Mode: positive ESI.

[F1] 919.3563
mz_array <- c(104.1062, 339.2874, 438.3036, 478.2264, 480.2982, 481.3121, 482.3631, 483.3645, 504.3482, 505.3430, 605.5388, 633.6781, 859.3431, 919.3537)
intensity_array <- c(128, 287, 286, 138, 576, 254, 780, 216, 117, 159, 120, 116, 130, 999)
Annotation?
Low-mass fragments fit 104.1062 C5H14NO+. Often a marker: 104.1062 (choline); isomers are possible. Observed at 6.8 min.

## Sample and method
Source: Homo sapiens
Mass spectrometer: maXis
Sample metadata: extract: ethyl acetate and methanol; material: sputum; method: Bruker maXis Impact II, C18 reversed-phase LC-MS/MS; clinical group: cystic fibrosis
Project: Longitudinal CF Sputum Samples
